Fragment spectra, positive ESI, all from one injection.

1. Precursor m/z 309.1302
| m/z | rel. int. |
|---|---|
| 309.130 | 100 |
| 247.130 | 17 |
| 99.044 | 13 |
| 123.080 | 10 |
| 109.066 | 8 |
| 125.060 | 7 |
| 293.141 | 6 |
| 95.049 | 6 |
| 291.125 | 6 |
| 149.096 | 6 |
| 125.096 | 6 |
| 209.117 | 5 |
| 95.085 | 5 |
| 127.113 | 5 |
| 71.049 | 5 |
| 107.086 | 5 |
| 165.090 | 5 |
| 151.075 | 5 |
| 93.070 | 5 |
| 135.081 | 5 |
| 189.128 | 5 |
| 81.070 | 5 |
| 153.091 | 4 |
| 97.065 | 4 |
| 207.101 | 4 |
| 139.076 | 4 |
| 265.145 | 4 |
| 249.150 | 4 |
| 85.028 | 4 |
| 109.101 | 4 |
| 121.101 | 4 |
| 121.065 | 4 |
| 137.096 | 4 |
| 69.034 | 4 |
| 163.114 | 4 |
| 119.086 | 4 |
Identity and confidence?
Ion C14H22NaO6+, likely [M+Na]+ of C14H22O6; structure open. Retention time: 126 s.
Peak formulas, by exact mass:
m/z 309.130 C14H22NaO6+ precursor
m/z 247.130 C13H20NaO3+ (loss of CH2O3)
m/z 209.117 C12H17O3+ (loss of C2H5NaO3)
m/z 207.101 C12H15O3+ (loss of C2H7NaO3)
m/z 189.128 C13H17O+ (loss of CH5NaO5)
m/z 165.090 C10H13O2+ (loss of C4H9NaO4)
m/z 151.075 C9H11O2+ (loss of C5H11NaO4)
m/z 149.096 C10H13O+ (loss of C4H9NaO5)
m/z 139.076 C8H11O2+ (loss of C6H11NaO4)
m/z 137.096 C9H13O+ (loss of C5H9NaO5)
m/z 125.060 C7H9O2+ (loss of C7H13NaO4)
m/z 121.065 C8H9O+ (loss of C6H13NaO5)
m/z 119.086 C9H11+ (loss of C5H11NaO6)
m/z 109.101 C8H13+
m/z 109.066 C7H9O+
m/z 107.086 C8H11+
m/z 99.044 C5H7O2+
m/z 97.065 C6H9O+
m/z 95.085 C7H11+
m/z 95.049 C6H7O+
m/z 93.070 C7H9+
m/z 85.028 C4H5O2+
m/z 81.070 C6H9+
m/z 71.049 C4H7O+
m/z 69.034 C4H5O+

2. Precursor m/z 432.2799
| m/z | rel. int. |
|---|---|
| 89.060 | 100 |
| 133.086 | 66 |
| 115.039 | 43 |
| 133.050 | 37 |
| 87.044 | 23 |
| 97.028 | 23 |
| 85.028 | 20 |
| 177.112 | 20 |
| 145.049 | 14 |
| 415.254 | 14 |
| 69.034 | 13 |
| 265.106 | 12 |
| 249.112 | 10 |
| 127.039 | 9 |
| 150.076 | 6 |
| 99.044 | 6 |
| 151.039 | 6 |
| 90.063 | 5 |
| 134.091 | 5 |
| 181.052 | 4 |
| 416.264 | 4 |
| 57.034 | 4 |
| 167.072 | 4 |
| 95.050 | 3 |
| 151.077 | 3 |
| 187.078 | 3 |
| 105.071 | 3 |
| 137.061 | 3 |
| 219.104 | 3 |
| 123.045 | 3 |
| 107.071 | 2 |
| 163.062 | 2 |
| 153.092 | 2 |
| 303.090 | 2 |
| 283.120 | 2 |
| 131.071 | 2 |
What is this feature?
[M+NH4]+ of C18H38O10; best candidate, uncertain: Nonaethylene glycol, OCCOCCOCCOCCOCCOCCOCCOCCOCCO. Likely class: Organooxygen compounds. Retention time: 127 s.
Possible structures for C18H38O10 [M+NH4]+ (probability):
0.67 Nonaethylene glycol, OCCOCCOCCOCCOCCOCCOCCOCCOCCO
0.33 not listed
Peak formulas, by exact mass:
m/z 415.254 C18H39O10+ (loss of NH3)
m/z 177.112 C8H17O4+
m/z 151.039 C8H7O3+
m/z 150.076 C5H12NO4+
m/z 145.049 C6H9O4+
m/z 133.086 C6H13O3+
m/z 133.050 C5H9O4+
m/z 127.039 C6H7O3+
m/z 115.039 C5H7O3+
m/z 99.044 C5H7O2+
m/z 97.028 C5H5O2+
m/z 89.060 C4H9O2+
m/z 87.044 C4H7O2+
m/z 85.028 C4H5O2+
m/z 69.034 C4H5O+

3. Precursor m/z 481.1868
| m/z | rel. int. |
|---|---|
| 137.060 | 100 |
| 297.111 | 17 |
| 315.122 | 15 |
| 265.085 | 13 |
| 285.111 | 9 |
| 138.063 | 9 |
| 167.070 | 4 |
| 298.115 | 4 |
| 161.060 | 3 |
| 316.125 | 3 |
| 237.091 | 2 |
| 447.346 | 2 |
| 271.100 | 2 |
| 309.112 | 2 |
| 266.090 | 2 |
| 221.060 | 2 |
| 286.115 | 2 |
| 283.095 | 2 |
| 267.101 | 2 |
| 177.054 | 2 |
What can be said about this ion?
Best ion formula, uncertain: C27H29O8+. Retention time: 127 s.
Peak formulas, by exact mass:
m/z 315.122 C18H19O5+ (loss of C9H10O3)
m/z 297.111 C18H17O4+ (loss of C9H12O4)
m/z 285.111 C17H17O4+ (loss of C10H12O4)
m/z 265.085 C17H13O3+
m/z 137.060 C8H9O2+

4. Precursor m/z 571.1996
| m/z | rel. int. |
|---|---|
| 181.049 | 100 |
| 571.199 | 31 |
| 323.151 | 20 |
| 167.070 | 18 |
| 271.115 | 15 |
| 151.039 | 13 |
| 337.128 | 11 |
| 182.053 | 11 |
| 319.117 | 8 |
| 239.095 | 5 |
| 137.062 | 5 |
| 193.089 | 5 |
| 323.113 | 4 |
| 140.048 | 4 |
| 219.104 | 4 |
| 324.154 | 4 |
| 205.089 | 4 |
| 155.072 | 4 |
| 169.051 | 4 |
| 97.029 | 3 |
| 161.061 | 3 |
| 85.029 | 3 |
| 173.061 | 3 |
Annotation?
Ion C26H35O14+, likely [M+H]+ of C26H34O14; structure open. Retention time: 127 s.
Peak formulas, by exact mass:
m/z 571.199 C26H35O14+ precursor
m/z 337.128 C17H21O7+
m/z 323.151 C17H23O6+
m/z 323.113 C16H19O7+
m/z 319.117 C17H19O6+
m/z 271.115 C13H19O6+
m/z 181.049 C9H9O4+
m/z 167.070 C9H11O3+
m/z 151.039 C8H7O3+

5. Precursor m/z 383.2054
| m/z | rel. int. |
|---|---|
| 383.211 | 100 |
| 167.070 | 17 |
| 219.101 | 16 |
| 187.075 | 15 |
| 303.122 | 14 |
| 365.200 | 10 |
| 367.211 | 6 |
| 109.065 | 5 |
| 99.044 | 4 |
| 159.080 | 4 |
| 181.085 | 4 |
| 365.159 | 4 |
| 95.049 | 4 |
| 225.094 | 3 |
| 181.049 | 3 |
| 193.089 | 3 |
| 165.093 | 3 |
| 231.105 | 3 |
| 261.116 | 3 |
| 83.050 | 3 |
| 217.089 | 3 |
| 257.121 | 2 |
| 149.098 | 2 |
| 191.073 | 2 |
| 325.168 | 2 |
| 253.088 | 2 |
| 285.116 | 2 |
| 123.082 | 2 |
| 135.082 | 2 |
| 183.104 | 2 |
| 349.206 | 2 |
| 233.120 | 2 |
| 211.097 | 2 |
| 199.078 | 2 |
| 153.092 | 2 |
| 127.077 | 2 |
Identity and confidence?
Small ions: 127.077 C7H11O2+. Retention time: 128 s.

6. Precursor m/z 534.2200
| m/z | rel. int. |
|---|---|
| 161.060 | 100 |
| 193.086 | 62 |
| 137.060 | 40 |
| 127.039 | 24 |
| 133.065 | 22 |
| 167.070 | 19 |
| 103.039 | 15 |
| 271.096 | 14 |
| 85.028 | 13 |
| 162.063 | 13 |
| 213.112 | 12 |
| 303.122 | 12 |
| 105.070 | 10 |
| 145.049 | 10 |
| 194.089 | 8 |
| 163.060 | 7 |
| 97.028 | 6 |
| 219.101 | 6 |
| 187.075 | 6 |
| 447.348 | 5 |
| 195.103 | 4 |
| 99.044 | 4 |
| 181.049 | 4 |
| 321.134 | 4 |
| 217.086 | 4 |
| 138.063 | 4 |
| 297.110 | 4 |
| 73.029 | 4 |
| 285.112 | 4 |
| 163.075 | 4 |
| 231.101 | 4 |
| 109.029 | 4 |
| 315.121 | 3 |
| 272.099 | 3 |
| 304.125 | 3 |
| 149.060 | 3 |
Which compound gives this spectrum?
[M+NH4]+ of C23H32O13; a weak lead is COc1cc(C=CCOC(=O)CC(C)(O)CC(=O)O)cc(OC)c1OC1OC(CO)C(O)C(O)C1O or something close to it. Retention time: 128 s.
Peak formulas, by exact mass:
m/z 321.134 C17H21O6+
m/z 271.096 C16H15O4+
m/z 219.101 C13H15O3+
m/z 217.086 C13H13O3+
m/z 213.112 C11H17O4+
m/z 195.103 C11H15O3+
m/z 193.086 C11H13O3+
m/z 187.075 C12H11O2+
m/z 181.049 C9H9O4+
m/z 167.070 C9H11O3+
m/z 163.060 C6H11O5+
m/z 161.060 C10H9O2+
m/z 145.049 C6H9O4+
m/z 137.060 C8H9O2+
m/z 133.065 C9H9O+
m/z 127.039 C6H7O3+
m/z 105.070 C8H9+
m/z 103.039 C4H7O3+
m/z 99.044 C5H7O2+
m/z 97.028 C5H5O2+
m/z 85.028 C4H5O2+

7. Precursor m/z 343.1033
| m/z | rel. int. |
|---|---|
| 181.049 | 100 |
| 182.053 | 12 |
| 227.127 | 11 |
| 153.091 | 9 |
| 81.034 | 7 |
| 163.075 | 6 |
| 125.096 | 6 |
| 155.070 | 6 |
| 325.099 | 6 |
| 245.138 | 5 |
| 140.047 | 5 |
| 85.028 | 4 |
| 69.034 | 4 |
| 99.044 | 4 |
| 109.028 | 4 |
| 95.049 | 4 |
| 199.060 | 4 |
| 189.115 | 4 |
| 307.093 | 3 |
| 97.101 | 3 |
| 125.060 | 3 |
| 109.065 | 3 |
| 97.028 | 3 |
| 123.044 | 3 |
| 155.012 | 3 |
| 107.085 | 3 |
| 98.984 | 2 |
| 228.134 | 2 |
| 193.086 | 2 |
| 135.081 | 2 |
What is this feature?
Best ion formula, uncertain: C15H19O9+. Retention time: 129 s.
Peak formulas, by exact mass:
m/z 227.127 C12H19O4+ (loss of C3O5)
m/z 181.049 C9H9O4+ (loss of C6H10O5)
m/z 163.075 C10H11O2+ (loss of C5H8O7)
m/z 155.070 C8H11O3+ (loss of C7H8O6)
m/z 99.044 C5H7O2+
m/z 85.028 C4H5O2+
m/z 81.034 C5H5O+
m/z 69.034 C4H5O+

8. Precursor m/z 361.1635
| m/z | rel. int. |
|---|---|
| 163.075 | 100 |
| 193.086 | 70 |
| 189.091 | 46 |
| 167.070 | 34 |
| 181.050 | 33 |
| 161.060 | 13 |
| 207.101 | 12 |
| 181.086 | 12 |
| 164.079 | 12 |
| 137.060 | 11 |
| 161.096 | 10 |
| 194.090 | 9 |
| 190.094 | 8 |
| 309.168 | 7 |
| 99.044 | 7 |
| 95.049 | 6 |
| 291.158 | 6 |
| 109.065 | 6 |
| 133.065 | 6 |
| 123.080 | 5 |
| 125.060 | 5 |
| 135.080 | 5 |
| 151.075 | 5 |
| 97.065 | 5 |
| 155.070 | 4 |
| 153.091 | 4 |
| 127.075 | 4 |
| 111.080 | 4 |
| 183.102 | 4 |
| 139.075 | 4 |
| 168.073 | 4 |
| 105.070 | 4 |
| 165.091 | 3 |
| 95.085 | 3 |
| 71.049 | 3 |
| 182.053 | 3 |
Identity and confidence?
Composition C20H25O6+; not identified further. A better scan would help confirm this. Retention time: 130 s.
Peak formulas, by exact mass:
m/z 291.158 C17H23O4+ (loss of C3H2O2)
m/z 207.101 C12H15O3+ (loss of C8H10O3)
m/z 193.086 C11H13O3+ (loss of C9H12O3)
m/z 189.091 C12H13O2+ (loss of C8H12O4)
m/z 181.086 C10H13O3+ (loss of C10H12O3)
m/z 181.050 C9H9O4+ (loss of C11H16O2)
m/z 167.070 C9H11O3+ (loss of C11H14O3)
m/z 163.075 C10H11O2+ (loss of C10H14O4)
m/z 161.096 C11H13O+
m/z 161.060 C10H9O2+
m/z 155.070 C8H11O3+
m/z 151.075 C9H11O2+
m/z 137.060 C8H9O2+
m/z 133.065 C9H9O+
m/z 125.060 C7H9O2+
m/z 109.065 C7H9O+
m/z 99.044 C5H7O2+
m/z 97.065 C6H9O+
m/z 95.049 C6H7O+

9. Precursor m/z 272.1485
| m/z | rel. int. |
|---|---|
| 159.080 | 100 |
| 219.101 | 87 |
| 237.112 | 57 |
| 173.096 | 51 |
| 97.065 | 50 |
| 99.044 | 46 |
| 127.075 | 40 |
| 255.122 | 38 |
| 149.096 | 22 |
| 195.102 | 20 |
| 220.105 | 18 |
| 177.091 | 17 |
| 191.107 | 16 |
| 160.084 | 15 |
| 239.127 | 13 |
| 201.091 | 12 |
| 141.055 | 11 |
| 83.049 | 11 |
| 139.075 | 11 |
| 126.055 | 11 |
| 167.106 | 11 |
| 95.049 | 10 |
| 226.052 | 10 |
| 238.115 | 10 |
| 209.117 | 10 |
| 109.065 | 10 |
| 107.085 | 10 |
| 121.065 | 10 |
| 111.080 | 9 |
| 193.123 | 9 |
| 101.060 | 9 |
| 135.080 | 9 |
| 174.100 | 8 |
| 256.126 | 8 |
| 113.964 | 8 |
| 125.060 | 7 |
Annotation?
Ion C13H22NO5+, likely [M+NH4]+ of C13H18O5; structure open. Retention time: 130 s.
Peak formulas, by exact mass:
m/z 255.122 C13H19O5+ (loss of NH3)
m/z 237.112 C13H17O4+ (loss of H2O + NH3)
m/z 219.101 C13H15O3+ (loss of 2 H2O + NH3)
m/z 209.117 C12H17O3+ (loss of CH5NO2)
m/z 201.091 C13H13O2+ (loss of H9NO3)
m/z 195.102 C11H15O3+ (loss of C2H7NO2)
m/z 193.123 C12H17O2+ (loss of CH5NO3)
m/z 191.107 C12H15O2+ (loss of CH7NO3)
m/z 177.091 C11H13O2+ (loss of C2H9NO3)
m/z 173.096 C12H13O+ (loss of CH9NO4)
m/z 167.106 C10H15O2+ (loss of C3H7NO3)
m/z 159.080 C11H11O+ (loss of C2H11NO4)
m/z 149.096 C10H13O+ (loss of C3H9NO4)
m/z 141.055 C7H9O3+ (loss of C6H13NO2)
m/z 139.075 C8H11O2+ (loss of C5H11NO3)
m/z 127.075 C7H11O2+ (loss of C6H11NO3)
m/z 125.060 C7H9O2+ (loss of C6H13NO3)
m/z 121.065 C8H9O+ (loss of C5H13NO4)
m/z 111.080 C7H11O+ (loss of C6H11NO4)
m/z 109.065 C7H9O+ (loss of C6H13NO4)
m/z 107.085 C8H11+ (loss of C5H11NO5)
m/z 101.060 C5H9O2+ (loss of C8H13NO3)
m/z 99.044 C5H7O2+ (loss of C8H15NO3)
m/z 97.065 C6H9O+ (loss of C7H13NO4)
m/z 95.049 C6H7O+ (loss of C7H15NO4)
m/z 83.049 C5H7O+ (loss of C8H15NO4)

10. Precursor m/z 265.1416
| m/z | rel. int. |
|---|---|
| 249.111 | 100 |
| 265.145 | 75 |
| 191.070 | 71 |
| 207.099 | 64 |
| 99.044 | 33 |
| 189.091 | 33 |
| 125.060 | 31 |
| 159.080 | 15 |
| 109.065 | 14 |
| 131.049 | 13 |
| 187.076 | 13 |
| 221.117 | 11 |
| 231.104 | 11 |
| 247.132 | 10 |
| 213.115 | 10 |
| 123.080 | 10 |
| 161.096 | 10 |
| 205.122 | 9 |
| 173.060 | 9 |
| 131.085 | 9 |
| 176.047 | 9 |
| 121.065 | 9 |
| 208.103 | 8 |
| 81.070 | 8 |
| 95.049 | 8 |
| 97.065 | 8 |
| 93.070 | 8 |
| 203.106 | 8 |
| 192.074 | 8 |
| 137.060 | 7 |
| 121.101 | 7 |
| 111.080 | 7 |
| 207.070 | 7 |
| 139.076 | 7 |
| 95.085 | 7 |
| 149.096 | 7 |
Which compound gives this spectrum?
Best ion formula, uncertain: C15H21O4+. Retention time: 131 s.
Possible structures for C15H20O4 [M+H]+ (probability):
0.20 Michelenolide, C=C1C(=O)OC2C1CCC1(C)OC1CCC1(C)OC21
0.08 11,13-Dehydroeriolin, C=C1C(=O)OC2CC3(C)OC3CCC3(C)OC3CC12
0.06 Baileyin, C=C1C(=O)OC2CC(C)=CC(O)CC3(C)OC3CC12
0.66 not listed
Peak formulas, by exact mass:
m/z 265.145 C15H21O4+ precursor
m/z 249.111 C14H17O4+ (loss of CH4)
m/z 247.132 C15H19O3+ (loss of H2O)
m/z 221.117 C13H17O3+ (loss of C2H4O)
m/z 205.122 C13H17O2+ (loss of C2H4O2)
m/z 203.106 C13H15O2+ (loss of C2H6O2)
m/z 191.070 C11H11O3+ (loss of C4H10O)
m/z 189.091 C12H13O2+ (loss of C3H8O2)
m/z 187.076 C12H11O2+ (loss of C3H10O2)
m/z 161.096 C11H13O+ (loss of C4H8O3)
m/z 159.080 C11H11O+ (loss of C4H10O3)
m/z 149.096 C10H13O+ (loss of C5H8O3)
m/z 139.076 C8H11O2+ (loss of C7H10O2)
m/z 137.060 C8H9O2+ (loss of C7H12O2)
m/z 131.085 C10H11+ (loss of C5H10O4)
m/z 131.049 C9H7O+ (loss of C6H14O3)
m/z 125.060 C7H9O2+ (loss of C8H12O2)
m/z 121.065 C8H9O+ (loss of C7H12O3)
m/z 111.080 C7H11O+ (loss of C8H10O3)
m/z 109.065 C7H9O+ (loss of C8H12O3)
m/z 99.044 C5H7O2+ (loss of C10H14O2)
m/z 97.065 C6H9O+ (loss of C9H12O3)
m/z 95.085 C7H11+ (loss of C8H10O4)
m/z 95.049 C6H7O+ (loss of C9H14O3)
m/z 93.070 C7H9+ (loss of C8H12O4)
m/z 81.070 C6H9+ (loss of C9H12O4)

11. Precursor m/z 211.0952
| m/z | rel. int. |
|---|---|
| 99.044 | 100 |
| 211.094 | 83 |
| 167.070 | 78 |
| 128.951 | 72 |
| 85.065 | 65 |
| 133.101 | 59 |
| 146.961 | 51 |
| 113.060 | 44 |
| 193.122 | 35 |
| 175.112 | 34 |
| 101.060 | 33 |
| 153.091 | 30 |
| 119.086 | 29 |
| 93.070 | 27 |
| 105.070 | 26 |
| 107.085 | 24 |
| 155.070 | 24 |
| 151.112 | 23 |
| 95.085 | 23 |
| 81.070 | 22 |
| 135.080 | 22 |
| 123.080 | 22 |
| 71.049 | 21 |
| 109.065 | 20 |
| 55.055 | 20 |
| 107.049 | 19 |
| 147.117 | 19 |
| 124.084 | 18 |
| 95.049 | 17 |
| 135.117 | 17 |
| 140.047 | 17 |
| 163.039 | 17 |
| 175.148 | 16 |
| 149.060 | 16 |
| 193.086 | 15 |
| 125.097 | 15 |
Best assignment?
Best ion formula, uncertain: C11H15O4+. Retention time: 131 s.
Peak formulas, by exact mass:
m/z 211.094 C11H15O4+ precursor
m/z 193.086 C11H13O3+ (loss of H2O)
m/z 167.070 C9H11O3+ (loss of C2H4O)
m/z 163.039 C9H7O3+ (loss of C2H8O)
m/z 155.070 C8H11O3+ (loss of C3H4O)
m/z 149.060 C9H9O2+ (loss of C2H6O2)
m/z 133.101 C10H13+ (loss of CH2O4)
m/z 119.086 C9H11+ (loss of C2H4O4)
m/z 113.060 C6H9O2+ (loss of C5H6O2)
m/z 109.065 C7H9O+ (loss of C4H6O3)
m/z 107.085 C8H11+ (loss of C3H4O4)
m/z 107.049 C7H7O+ (loss of C4H8O3)
m/z 105.070 C8H9+ (loss of C3H6O4)
m/z 101.060 C5H9O2+ (loss of C6H6O2)
m/z 99.044 C5H7O2+ (loss of C6H8O2)
m/z 95.085 C7H11+ (loss of C4H4O4)
m/z 95.049 C6H7O+ (loss of C5H8O3)
m/z 93.070 C7H9+ (loss of C4H6O4)
m/z 85.065 C5H9O+ (loss of C6H6O3)
m/z 81.070 C6H9+ (loss of C5H6O4)
m/z 71.049 C4H7O+ (loss of C7H8O3)
m/z 55.055 C4H7+ (loss of C7H8O4)

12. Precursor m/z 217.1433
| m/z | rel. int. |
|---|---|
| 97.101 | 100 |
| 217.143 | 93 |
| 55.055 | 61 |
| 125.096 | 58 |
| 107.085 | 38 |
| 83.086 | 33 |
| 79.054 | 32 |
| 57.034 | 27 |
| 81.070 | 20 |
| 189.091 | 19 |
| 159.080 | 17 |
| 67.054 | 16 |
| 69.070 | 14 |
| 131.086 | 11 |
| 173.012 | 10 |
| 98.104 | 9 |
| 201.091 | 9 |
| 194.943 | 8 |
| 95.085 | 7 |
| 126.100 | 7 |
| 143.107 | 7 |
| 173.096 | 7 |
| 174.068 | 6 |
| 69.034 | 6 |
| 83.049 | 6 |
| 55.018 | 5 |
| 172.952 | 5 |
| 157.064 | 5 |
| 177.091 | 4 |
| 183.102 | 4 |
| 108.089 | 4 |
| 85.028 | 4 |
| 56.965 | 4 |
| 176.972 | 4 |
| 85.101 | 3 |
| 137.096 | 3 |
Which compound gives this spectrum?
A weak lead: MG 8:0;O, C11H22O5, [M+H-H2O]+. Retention time: 131 s.
Peak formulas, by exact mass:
m/z 217.143 C11H21O4+ precursor
m/z 143.107 C8H15O2+ (loss of C3H6O2)
m/z 131.086 C10H11+ (loss of CH10O4)
m/z 107.085 C8H11+ (loss of C3H10O4)
m/z 97.101 C7H13+ (loss of C4H8O4)
m/z 95.085 C7H11+ (loss of C4H10O4)
m/z 83.086 C6H11+ (loss of C5H10O4)
m/z 83.049 C5H7O+ (loss of C6H14O3)
m/z 81.070 C6H9+ (loss of C5H12O4)
m/z 79.054 C6H7+ (loss of C5H14O4)
m/z 69.070 C5H9+ (loss of C6H12O4)
m/z 69.034 C4H5O+ (loss of C7H16O3)
m/z 67.054 C5H7+ (loss of C6H14O4)
m/z 57.034 C3H5O+ (loss of C8H16O3)
m/z 55.055 C4H7+ (loss of C7H14O4)
m/z 55.018 C3H3O+ (loss of C8H18O3)

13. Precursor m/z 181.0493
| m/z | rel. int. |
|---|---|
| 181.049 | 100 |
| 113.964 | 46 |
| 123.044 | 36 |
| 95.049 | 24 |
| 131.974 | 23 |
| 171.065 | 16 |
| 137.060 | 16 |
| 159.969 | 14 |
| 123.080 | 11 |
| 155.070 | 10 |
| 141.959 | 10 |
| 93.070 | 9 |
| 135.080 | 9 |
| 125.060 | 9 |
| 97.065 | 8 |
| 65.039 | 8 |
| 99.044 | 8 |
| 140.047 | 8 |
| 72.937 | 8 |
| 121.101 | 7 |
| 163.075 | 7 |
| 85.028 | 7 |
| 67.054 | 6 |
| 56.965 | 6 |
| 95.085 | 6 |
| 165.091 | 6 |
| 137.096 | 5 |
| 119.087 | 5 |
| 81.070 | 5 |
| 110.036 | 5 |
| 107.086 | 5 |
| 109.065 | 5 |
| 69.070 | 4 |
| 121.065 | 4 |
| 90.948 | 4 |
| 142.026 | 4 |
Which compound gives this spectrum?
Composition C9H9O4+; not identified further. Retention time: 132 s.

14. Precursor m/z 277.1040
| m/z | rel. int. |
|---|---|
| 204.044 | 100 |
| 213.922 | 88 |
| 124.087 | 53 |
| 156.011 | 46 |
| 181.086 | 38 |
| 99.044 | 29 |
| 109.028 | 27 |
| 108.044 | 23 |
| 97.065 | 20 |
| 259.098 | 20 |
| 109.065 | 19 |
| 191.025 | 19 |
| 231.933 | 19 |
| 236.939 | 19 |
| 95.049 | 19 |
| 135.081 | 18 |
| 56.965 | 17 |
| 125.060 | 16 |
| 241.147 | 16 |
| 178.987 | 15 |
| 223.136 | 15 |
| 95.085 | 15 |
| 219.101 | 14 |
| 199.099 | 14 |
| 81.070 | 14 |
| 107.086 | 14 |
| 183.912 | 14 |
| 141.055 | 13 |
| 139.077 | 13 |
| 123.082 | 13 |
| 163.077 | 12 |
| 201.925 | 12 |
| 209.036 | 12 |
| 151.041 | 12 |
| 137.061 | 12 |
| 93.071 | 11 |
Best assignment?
Small ions: 107.086 C8H11+, 95.085 C7H11+, 93.071 C7H9+, 81.070 C6H9+. Retention time: 132 s.

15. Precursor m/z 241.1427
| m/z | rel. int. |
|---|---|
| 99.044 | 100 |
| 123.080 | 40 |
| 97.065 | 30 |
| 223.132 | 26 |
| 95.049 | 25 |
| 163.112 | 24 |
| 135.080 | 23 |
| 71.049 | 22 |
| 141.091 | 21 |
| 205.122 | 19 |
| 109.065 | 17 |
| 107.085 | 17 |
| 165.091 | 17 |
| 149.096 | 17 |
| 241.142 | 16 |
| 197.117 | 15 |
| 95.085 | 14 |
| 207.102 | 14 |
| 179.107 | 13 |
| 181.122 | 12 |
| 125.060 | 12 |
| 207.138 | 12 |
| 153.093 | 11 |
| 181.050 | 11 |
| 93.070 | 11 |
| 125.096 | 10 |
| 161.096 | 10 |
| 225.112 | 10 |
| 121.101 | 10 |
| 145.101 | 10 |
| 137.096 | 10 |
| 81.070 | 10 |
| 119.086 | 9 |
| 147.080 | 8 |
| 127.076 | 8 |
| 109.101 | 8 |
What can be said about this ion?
Ion C13H21O4+, likely [M+H]+ of C13H20O4; structure open. Retention time: 132 s.
Peak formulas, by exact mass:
m/z 241.142 C13H21O4+ precursor
m/z 225.112 C12H17O4+ (loss of CH4)
m/z 223.132 C13H19O3+ (loss of H2O)
m/z 207.102 C12H15O3+ (loss of CH6O)
m/z 205.122 C13H17O2+ (loss of 2 H2O)
m/z 197.117 C11H17O3+ (loss of C2H4O)
m/z 181.122 C11H17O2+ (loss of C2H4O2)
m/z 179.107 C11H15O2+ (loss of C2H6O2)
m/z 165.091 C10H13O2+ (loss of C3H8O2)
m/z 163.112 C11H15O+ (loss of C2H6O3)
m/z 161.096 C11H13O+ (loss of C2H8O3)
m/z 149.096 C10H13O+ (loss of C3H8O3)
m/z 147.080 C10H11O+ (loss of C3H10O3)
m/z 145.101 C11H13+ (loss of C2H8O4)
m/z 141.091 C8H13O2+ (loss of C5H8O2)
m/z 137.096 C9H13O+ (loss of C4H8O3)
m/z 127.076 C7H11O2+ (loss of C6H10O2)
m/z 125.060 C7H9O2+ (loss of C6H12O2)
m/z 119.086 C9H11+ (loss of C4H10O4)
m/z 109.101 C8H13+ (loss of C5H8O4)
m/z 109.065 C7H9O+ (loss of C6H12O3)
m/z 107.085 C8H11+ (loss of C5H10O4)
m/z 99.044 C5H7O2+ (loss of C8H14O2)
m/z 97.065 C6H9O+ (loss of C7H12O3)
m/z 95.085 C7H11+ (loss of C6H10O4)
m/z 95.049 C6H7O+ (loss of C7H14O3)
m/z 93.070 C7H9+ (loss of C6H12O4)
m/z 81.070 C6H9+ (loss of C7H12O4)
m/z 71.049 C4H7O+ (loss of C9H14O3)

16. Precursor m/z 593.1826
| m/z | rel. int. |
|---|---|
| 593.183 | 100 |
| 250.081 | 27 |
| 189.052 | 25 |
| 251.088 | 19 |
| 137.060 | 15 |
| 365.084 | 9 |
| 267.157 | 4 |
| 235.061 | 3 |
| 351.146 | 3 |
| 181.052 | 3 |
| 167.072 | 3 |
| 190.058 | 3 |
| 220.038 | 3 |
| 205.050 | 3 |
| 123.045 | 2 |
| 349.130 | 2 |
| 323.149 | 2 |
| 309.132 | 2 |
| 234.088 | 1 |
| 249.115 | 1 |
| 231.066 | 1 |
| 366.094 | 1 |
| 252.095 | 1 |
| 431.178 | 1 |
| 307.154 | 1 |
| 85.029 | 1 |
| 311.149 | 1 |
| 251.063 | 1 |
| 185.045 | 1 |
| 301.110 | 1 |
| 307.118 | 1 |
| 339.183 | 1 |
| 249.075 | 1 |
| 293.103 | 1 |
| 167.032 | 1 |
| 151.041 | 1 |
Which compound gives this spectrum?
Ion C26H34NaO14+, likely [M+Na]+ of C26H34O14; structure open. Retention time: 132 s.
Peak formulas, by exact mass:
m/z 593.183 C26H34NaO14+ precursor
m/z 351.146 C18H23O7+
m/z 349.130 C18H21O7+
m/z 323.149 C17H23O6+
m/z 235.061 C12H11O5+
m/z 231.066 C13H11O4+
m/z 205.050 C11H9O4+
m/z 189.052 C9H10NaO3+
m/z 137.060 C8H9O2+
m/z 123.045 C7H7O2+

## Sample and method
Sample origin: Homo sapiens
Mass spectrometer: Q Exactive
Preparation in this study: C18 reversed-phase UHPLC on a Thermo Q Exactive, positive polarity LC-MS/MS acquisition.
Material: feces
Method: C18 RP-UHPLC, positive mode, Q Exactive
Dataset: ONR HumanStudy
